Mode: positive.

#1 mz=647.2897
ion 82.066: 158 C5H8N+ | ion 126.055: 142 C6H8NO2+ | ion 127.087: 389 C6H11N2O+ | ion 128.071: 655 C6H10NO2+ | ion 138.055: 740 C7H8NO2+ | ion 144.066: 156 C6H10NO3+ | ion 168.066: 170 C8H10NO3+ | ion 172.109: 170 C7H14N3O2+ | ion 173.093: 183 C7H13N2O3+ | ion 186.077: 127 C8H12NO4+ | ion 190.119: 387 C7H16N3O3+ | ion 319.162: 232 C12H23N4O6+ | ion 462.223: 128 C18H32N5O9+ | ion 647.290: 1000 C26H43N6O13+ precursor
Annotation: Likely (NAM)-Aem(NH2), CC(=O)NC1C(O)OC(CO)C(O)C1OC(C)C(=O)NC(C)C(=O)NC(CCC(=O)NC(CCCC(N)C(N)=O)C(=O)O)C(=O)O or a close isomer (C26H44N6O14, [M+H-H2O]+). Class: Saccharolipids. RT = 1.9 min.
Chance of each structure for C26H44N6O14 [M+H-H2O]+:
(NAM)-Aem(NH2), CC(=O)NC1C(O)OC(CO)C(O)C1OC(C)C(=O)NC(C)C(=O)NC(CCC(=O)NC(CCCC(N)C(N)=O)C(=O)O)C(=O)O: 0.42
CC(NC(=O)C(C)OC1C(O)C(CO)OC(O)C1CC(N)=O)C(=O)NC(CCC(=O)NC(CCCC(N)C(N)=O)C(=O)O)C(=O)O: 0.05
CC(=O)NC(C=O)C(OC(C)C(=O)NC(C)C(=O)NC(CCC(=O)NC(CCCC(N)C(N)=O)C(=O)O)C(=O)O)C(O)C(O)CO: 0.04
none of these: 0.49

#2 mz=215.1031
ion 70.066: 444 C4H8N+ | ion 71.069: 30 | ion 72.082: 63 C4H10N+ | ion 81.034: 58 C5H5O+ | ion 100.040: 69 C4H6NO2+ | ion 116.071: 1000 C5H10NO2+ (loss of C4H5NO2) | ion 117.075: 79 | ion 137.071: 42 C7H9N2O+ (loss of C2H6O3) | ion 152.071: 31 | ion 170.082: 40 | ion 173.093: 94 C7H13N2O3+ (loss of C2H2O) | ion 198.078: 42 C9H12NO4+ (loss of NH3) | ion 198.113: 58 | ion 215.104: 34 C9H15N2O4+ precursor
Annotation: Tentatively 1-(2-acetamidoacetyl)pyrrolidine-2-carboxylic acid, CC(=O)NCC(=O)N1CCCC1C(=O)O or a related isomer (C9H14N2O4, [M+H]+). RT = 2.0 min.
Chance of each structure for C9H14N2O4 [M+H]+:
1-(2-acetamidoacetyl)pyrrolidine-2-carboxylic acid, CC(=O)NCC(=O)N1CCCC1C(=O)O: 0.37
none of these: 0.63

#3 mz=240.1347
ion 56.050: 148 C3H6N+ | ion 70.066: 110 C4H8N+ | ion 87.045: 84 C4H7O2+ | ion 93.037: 216 | ion 107.050: 91 C7H7O+ | ion 110.061: 155 C6H8NO+ | ion 139.087: 798 C7H11N2O+ | ion 140.091: 85 | ion 151.087: 1000 C8H11N2O+ (loss of C3H7NO2) | ion 152.091: 95 | ion 177.103: 92 C10H13N2O+ (loss of CH5NO2) | ion 194.131: 322 C10H16N3O+ (loss of CH2O2) | ion 223.109: 136 C11H15N2O3+ (loss of NH3) | ion 240.134: 442 C11H18N3O3+ precursor
Annotation: Best ion formula, uncertain: C11H18N3O3+. RT = 2.0 min

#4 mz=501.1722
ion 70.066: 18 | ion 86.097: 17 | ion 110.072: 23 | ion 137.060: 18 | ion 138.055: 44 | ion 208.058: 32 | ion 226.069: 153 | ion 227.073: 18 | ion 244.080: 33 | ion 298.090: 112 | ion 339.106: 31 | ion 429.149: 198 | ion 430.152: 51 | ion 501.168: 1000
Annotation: Low-mass fragments fit 138.055 C7H8NO2+, 110.072 C5H8N3+, 86.097 C5H12N+. RT = 2.1 min

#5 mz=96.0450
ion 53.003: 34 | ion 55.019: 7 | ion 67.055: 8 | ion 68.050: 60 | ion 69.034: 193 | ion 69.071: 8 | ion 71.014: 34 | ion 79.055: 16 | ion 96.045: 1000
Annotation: Neutral losses: HCN to 69.034, CO to 68.050. Low-mass fragments fit 69.034 C4H5O+. RT = 2.0 min

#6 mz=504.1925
ion 69.034: 145 C4H5O+ | ion 70.066: 135 | ion 72.081: 119 | ion 85.029: 793 C4H5O2+ | ion 107.050: 322 C7H7O+ | ion 121.066: 140 C8H9O+ | ion 127.040: 285 C6H7O3+ | ion 145.050: 374 C6H9O4+ | ion 154.087: 465 C8H12NO2+ | ion 163.060: 1000 C6H11O5+ | ion 171.113: 169 | ion 197.129: 158 | ion 325.112: 256 | ion 371.128: 186
Annotation: Best ion formula, uncertain: C18H34NO15+. RT = 2.0 min

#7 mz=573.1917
ion 208.059: 44 C8H11NNaO4+ | ion 226.069: 143 C8H13NNaO5+ | ion 298.090: 1000 C11H17NNaO7+ | ion 299.094: 142
Annotation: C22H34N2NaO14+; most likely C11H17NO7 as [2M+Na]+. No structure assigned. This ion alone may not settle the call. RT = 2.0 min

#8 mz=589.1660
ion 70.066: 93 C4H8N+ | ion 81.034: 86 C5H5O+ | ion 84.045: 88 C4H6NO+ | ion 85.029: 209 C4H5O2+ | ion 97.029: 64 C5H5O2+ | ion 104.931: 54 | ion 109.029: 91 C6H5O2+ | ion 127.039: 244 C6H7O3+ | ion 187.060: 99 C8H11O5+ | ion 205.072: 109 C8H13O6+ | ion 260.045: 111 C12H8N2O5+• | ion 314.064: 1000 C13H14O9+• | ion 439.661: 69 | ion 500.985: 61
Annotation: Best ion formula, uncertain: C22H34KN2O14+. This ion alone may not settle the call. RT = 2.1 min

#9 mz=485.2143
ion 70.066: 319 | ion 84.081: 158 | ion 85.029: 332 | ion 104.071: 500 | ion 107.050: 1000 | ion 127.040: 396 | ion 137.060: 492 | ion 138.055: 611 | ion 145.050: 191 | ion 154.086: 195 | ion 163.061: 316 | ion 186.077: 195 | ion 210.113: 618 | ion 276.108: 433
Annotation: Low-mass fragments fit 163.061 C6H11O5+, 127.040 C6H7O3+, 107.050 C7H7O+, 104.071 C4H10NO2+, 85.029 C4H5O2+, 84.081 C5H10N+, 70.066 C4H8N+. RT = 2.0 min

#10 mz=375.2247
ion 70.066: 135 C4H8N+ | ion 72.082: 174 C4H10N+ | ion 85.029: 79 C4H5O2+ | ion 86.097: 426 C5H12N+ | ion 107.050: 112 C7H7O+ | ion 136.076: 78 C8H10NO+ | ion 178.087: 162 C10H12NO2+ | ion 185.165: 118 C10H21N2O+ | ion 196.097: 286 C10H14NO3+ | ion 213.160: 164 C11H21N2O2+ | ion 214.108: 1000 C10H16NO4+ | ion 244.108: 100 C13H14N3O2+ | ion 286.119: 147 | ion 375.228: 87 C16H31N4O6+ precursor
Annotation: Best ion formula, uncertain: C16H31N4O6+. This spectrum alone may not be enough to confirm it. RT = 2.1 min

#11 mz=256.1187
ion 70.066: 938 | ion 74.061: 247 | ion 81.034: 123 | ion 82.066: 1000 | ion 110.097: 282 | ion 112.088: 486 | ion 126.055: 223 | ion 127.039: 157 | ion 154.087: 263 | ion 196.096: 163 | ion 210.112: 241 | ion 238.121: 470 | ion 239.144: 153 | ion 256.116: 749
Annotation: Low-mass fragments fit 154.087 C8H12NO2+, 127.039 C6H7O3+, 126.055 C6H8NO2+, 112.088 C5H10N3+, 110.097 C7H12N+, 82.066 C5H8N+, 81.034 C5H5O+, 74.061 C3H8NO+, 70.066 C4H8N+. RT = 2.0 min

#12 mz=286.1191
ion 91.055: 39 | ion 93.071: 86 C7H9+ | ion 94.066: 32 | ion 103.055: 48 C8H7+ | ion 107.050: 34 | ion 121.065: 1000 C8H9O+ | ion 122.069: 113 | ion 160.097: 42 | ion 226.108: 31 | ion 269.114: 40 | ion 286.119: 197 C15H16N3O3+ precursor
Annotation: Best ion formula, uncertain: C15H16N3O3+. RT = 2.1 min

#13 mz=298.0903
ion 94.066: 23 C6H8N+ | ion 101.060: 102 C5H9O2+ | ion 110.072: 59 | ion 113.021: 30 C3H6NaO3+ | ion 119.071: 55 C5H11O3+ | ion 120.081: 68 C8H10N+ | ion 137.108: 38 | ion 156.077: 24 | ion 166.073: 147 | ion 167.071: 24 C9H11O3+ | ion 208.059: 68 C8H11NNaO4+ (loss of C3H6O3) | ion 226.069: 201 C8H13NNaO5+ (loss of C3H4O2) | ion 281.150: 69 | ion 298.091: 1000 C11H17NNaO7+ precursor
Annotation: C11H17NNaO7+; most likely C11H17NO7 as [M+Na]+. No structure assigned. RT = 2.0 min.
Chance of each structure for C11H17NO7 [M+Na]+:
CC(O)=NC1C2OCC(O2)C(O)C1OC(C)C(=O)O: 0.32
CC(=O)NC1C2COC(O2)C(O)C1OC(C)C(=O)O: 0.07
C=CC(=O)N(C(C)=O)C1C(O)OC(CO)C(O)C1O: 0.03
none of these: 0.58

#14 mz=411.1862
ion 85.029: 108 C4H5O2+ | ion 136.062: 87 C4H10NO4+ | ion 139.085: 429 C5H12N2NaO+ | ion 181.095: 80 | ion 214.145: 68 C11H20NO3+ | ion 223.106: 322 C9H16N2NaO3+ | ion 232.155: 371 C11H22NO4+ | ion 249.086: 245 C10H14N2NaO4+ | ion 253.080: 110 | ion 277.080: 100 C11H14N2NaO5+ | ion 295.091: 877 C11H16N2NaO6+ | ion 296.094: 126 | ion 394.208: 302 | ion 411.186: 1000 C16H28N4NaO7+ precursor
Annotation: C16H28N4NaO7+; most likely C16H28N4O7 as [M+Na]+. No structure assigned. RT = 2.0 min.
Chance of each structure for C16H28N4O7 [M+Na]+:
CC(=O)NCCCNC(=O)CC(O)(CC(=O)NCCCNC(C)=O)C(=O)O (in silico): 0.13
O=CNCCCCNC(=O)CC(O)(CC(=O)NCCCCNC=O)C(=O)O (in silico): 0.03
none of these: 0.84

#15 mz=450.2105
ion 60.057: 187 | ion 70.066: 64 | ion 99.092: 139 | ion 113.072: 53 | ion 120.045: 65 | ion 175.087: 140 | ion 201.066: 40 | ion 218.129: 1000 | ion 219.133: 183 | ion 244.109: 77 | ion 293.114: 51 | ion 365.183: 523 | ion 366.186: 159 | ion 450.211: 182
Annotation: Low-mass fragments fit 113.072 C5H9N2O+, 99.092 C5H11N2+, 70.066 C4H8N+. RT = 2.1 min

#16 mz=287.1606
ion 70.066: 288 C4H8N+ | ion 86.097: 184 C5H12N+ | ion 94.066: 242 C6H8N+ | ion 107.050: 398 C7H7O+ | ion 121.065: 1000 C8H9O+ | ion 122.069: 912 | ion 128.071: 210 C6H10NO2+ | ion 142.050: 211 C6H8NO3+ | ion 181.098: 346 C9H13N2O2+ | ion 226.107: 203 | ion 229.101: 332 | ion 269.114: 279 | ion 270.097: 496 | ion 287.161: 948 C13H23N2O5+ precursor
Annotation: Best ion formula, uncertain: C13H23N2O5+. This spectrum alone may not be enough to confirm it. RT = 2.1 min

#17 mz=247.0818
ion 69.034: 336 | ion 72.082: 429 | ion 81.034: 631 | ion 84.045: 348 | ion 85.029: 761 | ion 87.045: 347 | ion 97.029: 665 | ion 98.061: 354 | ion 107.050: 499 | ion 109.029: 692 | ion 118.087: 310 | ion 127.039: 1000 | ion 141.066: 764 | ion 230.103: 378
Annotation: Neutral losses: C6H10O5 to 85.029. Low-mass fragments fit 141.066 C6H9N2O2+, 127.039 C6H7O3+, 109.029 C6H5O2+, 107.050 C7H7O+, 98.061 C5H8NO+, 97.029 C5H5O2+, 87.045 C4H7O2+, 85.029 C4H5O2+, 84.045 C4H6NO+, 81.034 C5H5O+, 72.082 C4H10N+, 69.034 C4H5O+. RT = 2.0 min

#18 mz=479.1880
ion 84.045: 92 C4H6NO+ | ion 96.045: 81 C5H6NO+ | ion 98.061: 84 C5H8NO+ | ion 109.029: 34 | ion 126.055: 267 C6H8NO2+ | ion 138.055: 1000 C7H8NO2+ | ion 139.059: 76 | ion 144.066: 255 C6H10NO3+ | ion 168.066: 210 C8H10NO3+ | ion 186.077: 220 C8H12NO4+ | ion 204.087: 767 C8H14NO5+ | ion 205.091: 75 | ion 276.109: 41 C11H18NO7+
Annotation: Likely (NAG)(NAM)-None, CC(=O)NC1C(OC2C(CO)OC(O)C(NC(C)=O)C2OC(C)C(=O)O)OC(CO)C(O)C1O or a close isomer (C19H32N2O13, [M+H-H2O]+). Class: Organooxygen compounds. RT = 2.0 min.
Chance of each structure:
(NAG)(NAM)-None, CC(=O)NC1C(OC2C(CO)OC(O)C(NC(C)=O)C2OC(C)C(=O)O)OC(CO)C(O)C1O as [M+H-H2O]+: 0.24
(NAG)(anNAM)-None, CC(=O)NC1C(OC2C3COC(O3)C(NC(C)=O)C2OC(C)C(=O)O)OC(CO)C(O)C1O as [M+H]+: 0.07
beta-MurNAc-(1->4)-GlcpNAc, CC(=O)NC1C(O)OC(CO)C(OC2OC(CO)C(O)C(OC(C)C(=O)O)C2NC(C)=O)C1O as [M+H-H2O]+: 0.07
CC(=O)NC1C(OC(=O)C(C)OC2C(O)C(CO)OC(O)C2NC(C)=O)OC(CO)C(O)C1O as [M+H-H2O]+: 0.03
none of these: 0.59

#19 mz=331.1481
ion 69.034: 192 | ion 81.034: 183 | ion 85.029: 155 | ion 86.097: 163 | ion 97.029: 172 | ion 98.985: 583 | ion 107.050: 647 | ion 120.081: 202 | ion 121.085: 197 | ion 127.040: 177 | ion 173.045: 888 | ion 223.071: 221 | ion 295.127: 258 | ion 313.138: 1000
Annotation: Neutral losses: H2O to 313.138, 2 H2O to 295.127. Ranked ion formulas (unconfirmed): C12H24N2NaO7+ (score 0.69, explains 76%). The first would be C12H24N2O7 as [M+Na]+. Under C12H24N2NaO7+: assigned ions: 313.138 C12H22N2NaO6+, 173.045 C7H9O5+, 127.040 C6H7O3+, 120.081 C8H10N+, 107.050 C7H7O+, 97.029 C5H5O2+, 86.097 C5H12N+, 85.029 C4H5O2+, 81.034 C5H5O+, 69.034 C4H5O+. RT = 2.1 min

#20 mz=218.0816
ion 72.082: 46 | ion 95.050: 29 | ion 95.061: 149 | ion 95.086: 39 | ion 107.050: 706 C7H7O+ | ion 113.072: 935 | ion 130.066: 97 C9H8N+ (loss of C3H4O3) | ion 158.060: 356 C10H8NO+ (loss of C2H4O2) | ion 159.068: 181 C10H9NO+• | ion 200.129: 92 | ion 203.143: 45 | ion 218.081: 1000 C12H12NO3+ precursor
Annotation: Ion formula C12H12NO3+; adduct and structure open. RT = 2.1 min

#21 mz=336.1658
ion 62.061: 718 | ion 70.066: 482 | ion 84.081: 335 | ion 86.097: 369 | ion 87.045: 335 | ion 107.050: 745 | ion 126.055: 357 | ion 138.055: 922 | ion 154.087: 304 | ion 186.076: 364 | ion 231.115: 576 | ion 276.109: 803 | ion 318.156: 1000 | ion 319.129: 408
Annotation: Neutral losses: H2O to 318.156. Low-mass fragments fit 154.087 C8H12NO2+, 126.055 C6H8NO2+, 107.050 C7H7O+, 87.045 C4H7O2+, 86.097 C5H12N+, 84.081 C5H10N+, 70.066 C4H8N+. RT = 2.0 min

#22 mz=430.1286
ion 85.029: 192 C4H5O2+ | ion 92.017: 119 C2H6NOS+ | ion 107.050: 1000 C7H7O+ | ion 130.050: 454 C5H8NO3+ | ion 131.046: 151 C4H7N2O3+ | ion 136.062: 403 | ion 137.059: 118 | ion 177.033: 679 C5H9N2O3S+ | ion 259.093: 139 C10H15N2O6+ | ion 269.162: 134 | ion 295.114: 124 C10H19N2O8+ | ion 298.116: 211 | ion 306.076: 430 C10H16N3O6S+ | ion 324.087: 211 C10H18N3O7S+
Annotation: Best ion formula, uncertain: C17H24N3O8S+. RT = 2.0 min

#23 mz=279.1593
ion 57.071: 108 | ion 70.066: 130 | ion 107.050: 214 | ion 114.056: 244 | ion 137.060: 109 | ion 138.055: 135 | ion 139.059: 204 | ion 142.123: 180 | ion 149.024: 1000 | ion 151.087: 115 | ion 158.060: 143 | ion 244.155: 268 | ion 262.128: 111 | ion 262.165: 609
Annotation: Low-mass fragments fit 149.024 C8H5O3+, 142.123 C8H16NO+, 114.056 C5H8NO2+, 107.050 C7H7O+. RT = 2.0 min

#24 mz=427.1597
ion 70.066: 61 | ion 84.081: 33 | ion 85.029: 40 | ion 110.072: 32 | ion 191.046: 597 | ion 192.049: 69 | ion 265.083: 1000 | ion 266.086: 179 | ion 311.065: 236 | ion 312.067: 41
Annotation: Best ion formula, uncertain: C16H28KN4O7+. This ion alone may not settle the call. RT = 2.0 min

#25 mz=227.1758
ion 70.066: 94 C4H8N+ | ion 84.082: 1000 C5H10N+ | ion 85.085: 70 | ion 100.113: 40 | ion 124.076: 89 C7H10NO+ | ion 136.076: 37 | ion 142.050: 38 | ion 164.071: 40 | ion 167.071: 113 | ion 168.066: 66 | ion 182.082: 79 | ion 210.077: 61 | ion 210.111: 46 | ion 227.176: 117 C12H23N2O2+ precursor
Annotation: C12H23N2O2+; most likely C12H22N2O2 as [M+H]+. No structure assigned. RT = 2.1 min

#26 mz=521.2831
ion 85.029: 736 C4H5O2+ | ion 127.040: 372 C6H7O3+ | ion 145.050: 321 C6H9O4+ | ion 147.077: 266 C5H11N2O3+ | ion 163.061: 1000 C6H11O5+ | ion 164.108: 288 C10H14NO+ | ion 184.098: 339 C9H14NO3+ | ion 194.118: 329 C11H16NO2+ | ion 230.139: 480 C11H20NO4+ | ion 263.176: 322 C15H23N2O2+ | ion 293.186: 310 | ion 325.114: 385 | ion 437.241: 470 | ion 467.252: 540 C22H35N4O7+ (loss of 3 H2O)
Annotation: Best ion formula, uncertain: C22H41N4O10+. RT = 2.0 min

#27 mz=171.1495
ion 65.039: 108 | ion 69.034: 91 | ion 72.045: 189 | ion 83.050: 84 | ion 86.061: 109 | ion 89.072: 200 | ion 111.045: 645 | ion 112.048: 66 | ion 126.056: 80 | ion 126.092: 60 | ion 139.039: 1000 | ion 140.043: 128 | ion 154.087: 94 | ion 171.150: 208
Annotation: Best ion formula, uncertain: C9H19N2O+. A better scan would help confirm this. Some main peaks are unassigned, so the spectrum may be mixed. RT = 2.0 min

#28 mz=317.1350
ion 70.066: 1000 C4H8N+ | ion 84.081: 255 C5H10N+ | ion 86.097: 294 C5H12N+ | ion 88.113: 240 C5H14N+ | ion 96.045: 327 C5H6NO+ | ion 112.088: 553 | ion 126.092: 434 C7H12NO+ | ion 197.093: 563 C9H13N2O3+ | ion 209.092: 235 C10H13N2O3+ | ion 231.134: 347 C10H19N2O4+ (loss of C3H2O3) | ion 233.092: 177 C12H13N2O3+ (loss of CH8O4) | ion 251.103: 162 C12H15N2O4+ (loss of CH6O3) | ion 263.103: 386 C13H15N2O4+ (loss of 3 H2O) | ion 281.114: 229 C13H17N2O5+ (loss of 2 H2O)
Annotation: Best ion formula, uncertain: C13H21N2O7+. This spectrum alone may not be enough to confirm it. RT = 2.1 min

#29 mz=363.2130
ion 70.066: 175 C4H8N+ | ion 71.086: 115 C5H11+ | ion 85.029: 56 C4H5O2+ | ion 88.077: 43 C4H10NO+ | ion 88.113: 1000 C5H14N+ | ion 89.116: 78 | ion 126.055: 42 C6H8NO2+ | ion 127.039: 38 | ion 130.087: 39 | ion 138.055: 190 C7H8NO2+ | ion 168.066: 44 C8H10NO3+ | ion 186.077: 64 C8H12NO4+ | ion 202.109: 44 C9H16NO4+ | ion 276.109: 215 C11H18NO7+ (loss of C5H13N)
Annotation: Best ion formula, uncertain: C16H31N2O7+. This spectrum alone may not be enough to confirm it. RT = 2.1 min

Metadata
Organism or sample type: Cyrtopodium glutiniferum
MS platform: Q Exactive Plus
Preparation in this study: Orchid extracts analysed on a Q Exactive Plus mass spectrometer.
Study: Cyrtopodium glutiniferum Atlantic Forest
